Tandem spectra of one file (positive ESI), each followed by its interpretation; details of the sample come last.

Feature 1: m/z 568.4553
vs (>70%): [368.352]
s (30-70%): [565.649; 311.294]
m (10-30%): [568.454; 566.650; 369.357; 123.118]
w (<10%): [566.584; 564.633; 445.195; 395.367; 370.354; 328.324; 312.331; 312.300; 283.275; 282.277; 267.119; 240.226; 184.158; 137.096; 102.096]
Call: Likely formula C33H61NO6 ([M+H]+, ion C33H62NO6+). A better scan would help confirm this. It comes off at 7.4 min.
Ranked candidates for C33H61NO6 [M+H]+: CCCCCCCCCCCCCCCCCC(=O)OCCN1C(C)(C)CC(OC(=O)CCC(=O)O)CC1(C)C (in silico), p=0.20; not listed, p=0.80
Annotated peaks: 123.118 = C9H15+; 311.294 = C20H39O2+; 368.352 = C23H46NO2+; 568.454 = C33H62NO6+ precursor

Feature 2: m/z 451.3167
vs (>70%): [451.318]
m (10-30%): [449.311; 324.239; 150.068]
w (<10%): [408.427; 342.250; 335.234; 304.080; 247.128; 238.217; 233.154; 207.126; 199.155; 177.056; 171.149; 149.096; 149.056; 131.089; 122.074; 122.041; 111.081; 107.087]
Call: Ion formula probably C28H44NaO3+. A better scan would help confirm this. It comes off at 7.4 min.

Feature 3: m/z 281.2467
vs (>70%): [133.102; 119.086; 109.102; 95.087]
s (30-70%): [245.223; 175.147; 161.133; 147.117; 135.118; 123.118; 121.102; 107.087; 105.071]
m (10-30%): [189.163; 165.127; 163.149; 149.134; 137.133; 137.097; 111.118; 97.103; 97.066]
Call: The ion is C18H33O2+. It comes off at 7.4 min.
Annotated peaks: 97.066 = C6H9O+; 105.071 = C8H9+; 107.087 = C8H11+; 109.102 = C8H13+; 119.086 = C9H11+; 121.102 = C9H13+; 123.118 = C9H15+; 133.102 = C10H13+; 137.097 = C9H13O+; 137.133 = C10H17+; 147.117 = C11H15+; 149.134 = C11H17+; 163.149 = C12H19+; 165.127 = C11H17O+

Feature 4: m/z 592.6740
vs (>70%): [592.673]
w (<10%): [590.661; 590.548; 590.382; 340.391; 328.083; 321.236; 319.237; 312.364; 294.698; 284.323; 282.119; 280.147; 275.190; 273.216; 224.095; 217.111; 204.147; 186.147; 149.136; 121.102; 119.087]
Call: Ion formula probably C41H86N+. It comes off at 7.5 min.

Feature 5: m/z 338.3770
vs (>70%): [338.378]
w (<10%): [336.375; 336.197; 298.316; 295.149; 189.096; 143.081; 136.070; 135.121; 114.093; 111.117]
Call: Ion formula probably C23H48N+. A better scan would help confirm this. It comes off at 7.5 min.

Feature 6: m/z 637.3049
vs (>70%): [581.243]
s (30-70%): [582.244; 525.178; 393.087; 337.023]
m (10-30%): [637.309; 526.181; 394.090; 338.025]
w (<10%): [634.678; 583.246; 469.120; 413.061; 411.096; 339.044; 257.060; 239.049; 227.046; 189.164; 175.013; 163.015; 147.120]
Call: Ion formula probably C33H51O8P2+. It comes off at 7.5 min.

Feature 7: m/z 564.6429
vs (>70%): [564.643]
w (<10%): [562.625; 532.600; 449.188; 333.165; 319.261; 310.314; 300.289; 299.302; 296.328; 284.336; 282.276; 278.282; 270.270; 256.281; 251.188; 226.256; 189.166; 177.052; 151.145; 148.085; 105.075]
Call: Ion formula probably C39H82N+. It comes off at 7.6 min.

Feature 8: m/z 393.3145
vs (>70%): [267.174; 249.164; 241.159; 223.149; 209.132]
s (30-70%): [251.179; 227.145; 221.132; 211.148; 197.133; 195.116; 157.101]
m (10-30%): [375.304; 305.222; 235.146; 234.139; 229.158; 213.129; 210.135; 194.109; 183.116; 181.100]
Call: Ion formula probably C28H41O+. It comes off at 7.6 min.
Annotated peaks: 157.101 = C12H13+; 194.109 = C15H14+•; 195.116 = C15H15+; 197.133 = C15H17+; 211.148 = C16H19+; 213.129 = C15H17O+; 221.132 = C17H17+; 223.149 = C17H19+; 229.158 = C16H21O+; 241.159 = C17H21O+; 249.164 = C19H21+; 251.179 = C19H23+; 267.174 = C19H23O+; 375.304 = C28H39+ (loss of H2O)

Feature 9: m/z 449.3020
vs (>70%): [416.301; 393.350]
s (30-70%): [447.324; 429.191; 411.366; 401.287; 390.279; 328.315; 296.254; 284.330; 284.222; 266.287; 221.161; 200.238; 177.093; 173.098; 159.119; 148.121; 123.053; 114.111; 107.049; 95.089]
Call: Ion formula probably C28H42NaO3+. This ion alone may not settle the call. Some main peaks are unassigned, so the spectrum may be mixed. It comes off at 7.7 min.

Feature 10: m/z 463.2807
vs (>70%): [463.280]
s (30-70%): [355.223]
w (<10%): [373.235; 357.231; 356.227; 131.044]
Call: Ion formula probably C28H40NaO4+. A better scan would help confirm this. It comes off at 7.8 min.

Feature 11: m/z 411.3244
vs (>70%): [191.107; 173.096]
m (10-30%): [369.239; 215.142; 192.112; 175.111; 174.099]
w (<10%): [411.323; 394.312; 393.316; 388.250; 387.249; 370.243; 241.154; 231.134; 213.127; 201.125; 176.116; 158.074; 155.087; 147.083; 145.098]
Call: The ion is C28H43O2+. Likely class: Steroids and steroid derivatives. A better scan would help confirm this. It comes off at 7.8 min.
Ranked candidates: Ergosterol peroxide, CC(C)C(C)C=CC(C)C1CCC2C1(C)CCC1C23C=CC2(CC(O)CCC12C)OO3 as [M+H-H2O]+, p=0.30; (6alpha,22E)-6-Hydroxy-4,7,22-ergostatrien-3-one, CC(C)C(C)C=CC(C)C1CCC2C3=CC(O)C4=CC(=O)CCC4(C)C3CCC21C as [M+H]+, p=0.08; cyathisterone, CC(C)C(C)C=CC(C)C1CCC2C3=CC(=O)C4CC(=O)CCC4(C)C3CCC21C as [M+H]+, p=0.05; not listed, p=0.57
Annotated peaks: 173.096 = C12H13O+; 191.107 = C12H15O2+; 213.127 = C15H17O+; 393.316 = C28H41O+ (loss of H2O); 411.323 = C28H43O2+ precursor

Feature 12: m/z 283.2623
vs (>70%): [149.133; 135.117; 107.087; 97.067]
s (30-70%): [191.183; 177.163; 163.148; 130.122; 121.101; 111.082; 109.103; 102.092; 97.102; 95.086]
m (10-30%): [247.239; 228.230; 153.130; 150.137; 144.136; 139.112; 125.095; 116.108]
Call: The ion is C18H35O2+. Some main peaks are unassigned, so the spectrum may be mixed. It comes off at 7.8 min.

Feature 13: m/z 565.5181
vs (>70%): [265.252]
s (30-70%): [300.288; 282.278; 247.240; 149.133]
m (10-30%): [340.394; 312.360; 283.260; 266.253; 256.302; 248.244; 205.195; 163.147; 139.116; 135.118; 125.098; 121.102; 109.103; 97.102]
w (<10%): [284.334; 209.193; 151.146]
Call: The ion is C36H69O4+. A better scan would help confirm this. It comes off at 7.8 min.

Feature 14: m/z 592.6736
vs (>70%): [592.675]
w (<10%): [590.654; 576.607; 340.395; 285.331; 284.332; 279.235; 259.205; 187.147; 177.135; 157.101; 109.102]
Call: The ion is C41H86N+. A better scan would help confirm this. It comes off at 7.9 min.

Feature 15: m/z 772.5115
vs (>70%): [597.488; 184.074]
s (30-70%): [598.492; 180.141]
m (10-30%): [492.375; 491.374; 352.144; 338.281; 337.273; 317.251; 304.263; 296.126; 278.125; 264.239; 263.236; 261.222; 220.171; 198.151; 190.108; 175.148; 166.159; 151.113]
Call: Likely formula C41H74NO10P ([M+H]+, ion C41H75NO10P+). Likely class: Glycerophospholipids. It comes off at 7.9 min.
Annotated peaks: 166.159 = C11H20N+; 175.148 = C13H19+; 184.074 = C5H15NO4P+; 190.108 = C8H16NO4+; 220.171 = C14H22NO+; 261.222 = C18H29O+; 263.236 = C18H31O+; 278.125 = C11H20NO7+; 296.126 = C11H23NO6P+; 304.263 = C20H34NO+; 337.273 = C21H37O3+; 352.144 = C18H25O5P+•; 491.374 = C30H51O5+; 492.375 = C30H53O3P+•

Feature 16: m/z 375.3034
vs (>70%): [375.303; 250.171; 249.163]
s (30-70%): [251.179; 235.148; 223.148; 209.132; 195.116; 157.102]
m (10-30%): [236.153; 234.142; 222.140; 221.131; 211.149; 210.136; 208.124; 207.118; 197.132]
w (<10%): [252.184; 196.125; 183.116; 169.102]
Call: Small ions: 169.102 C13H13+, 157.102 C12H13+. It comes off at 7.9 min.

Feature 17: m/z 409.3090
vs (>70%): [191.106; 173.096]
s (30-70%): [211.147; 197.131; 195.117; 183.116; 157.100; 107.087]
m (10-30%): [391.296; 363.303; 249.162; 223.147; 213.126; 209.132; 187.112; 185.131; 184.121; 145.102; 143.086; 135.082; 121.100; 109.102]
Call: Ion formula probably C28H41O2+. A better scan would help confirm this. It comes off at 8.0 min.

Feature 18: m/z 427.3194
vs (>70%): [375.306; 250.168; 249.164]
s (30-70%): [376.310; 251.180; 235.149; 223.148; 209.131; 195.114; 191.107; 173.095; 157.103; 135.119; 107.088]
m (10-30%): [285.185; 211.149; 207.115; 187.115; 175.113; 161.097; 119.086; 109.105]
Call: The ion is C28H43O3+. A better scan would help confirm this. It comes off at 8.0 min.

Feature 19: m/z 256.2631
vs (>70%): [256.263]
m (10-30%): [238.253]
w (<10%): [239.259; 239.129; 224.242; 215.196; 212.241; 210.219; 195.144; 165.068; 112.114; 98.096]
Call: Likely formula C16H33NO ([M+H]+, ion C16H34NO+). It comes off at 8.0 min.
Ranked candidates for C16H33NO [M+H]+: 1-(4-methylpiperidin-2-yl)decan-1-ol, CCCCCCCCCC(O)C1CC(C)CCN1, p=0.07; 1-(azepan-2-yl)decan-1-ol, CCCCCCCCCC(O)C1CCCCCN1, p=0.04; 1-piperidin-2-ylundecan-1-ol, CCCCCCCCCCC(O)C1CCCCN1, p=0.04; 1-(6-methylpiperidin-2-yl)decan-1-ol, CCCCCCCCCC(O)C1CCCC(C)N1, p=0.03; not listed, p=0.82
Annotated peaks: 98.096 = C6H12N+; 238.253 = C16H32N+ (loss of H2O); 256.263 = C16H34NO+ precursor

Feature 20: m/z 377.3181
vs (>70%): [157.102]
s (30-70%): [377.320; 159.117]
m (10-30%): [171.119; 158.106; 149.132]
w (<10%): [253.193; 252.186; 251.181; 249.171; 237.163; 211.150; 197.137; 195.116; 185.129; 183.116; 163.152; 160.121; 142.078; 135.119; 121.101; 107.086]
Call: Ion formula probably C28H41+. It comes off at 8.0 min.
Annotated peaks: 107.086 = C8H11+; 121.101 = C9H13+; 149.132 = C11H17+; 157.102 = C12H13+; 159.117 = C12H15+; 211.150 = C16H19+; 251.181 = C19H23+; 377.320 = C28H41+ precursor

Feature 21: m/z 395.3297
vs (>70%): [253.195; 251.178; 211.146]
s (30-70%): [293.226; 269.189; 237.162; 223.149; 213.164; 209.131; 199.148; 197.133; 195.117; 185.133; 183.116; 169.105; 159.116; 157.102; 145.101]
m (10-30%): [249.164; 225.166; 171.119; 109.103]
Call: The ion is C28H43O+. It comes off at 8.0 min.

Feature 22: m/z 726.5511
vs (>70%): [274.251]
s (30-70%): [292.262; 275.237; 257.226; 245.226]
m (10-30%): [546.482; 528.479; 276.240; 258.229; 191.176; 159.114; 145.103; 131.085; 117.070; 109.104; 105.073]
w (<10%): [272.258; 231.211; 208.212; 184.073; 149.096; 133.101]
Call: Likely formula C41H75NO9 ([M+H]+, ion C41H76NO9+). It comes off at 8.1 min.
Annotated peaks: 117.070 = C9H9+; 131.085 = C10H11+; 133.101 = C10H13+; 149.096 = C10H13O+; 231.211 = C17H27+; 245.226 = C18H29+; 257.226 = C19H29+; 272.258 = C16H34NO2+; 275.237 = C19H31O+; 528.479 = C35H62NO2+; 546.482 = C39H62O+•

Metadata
Species: Trachymyrmex septentrionalis fungus garden with fungus
Acquired on: maXis
Sample: extract: dichloromethane-methanol 2:1; method: C18 reverse phase, ESI positive, maXis Q-TOF; material: fungus garden; strain: JKS1884
Study: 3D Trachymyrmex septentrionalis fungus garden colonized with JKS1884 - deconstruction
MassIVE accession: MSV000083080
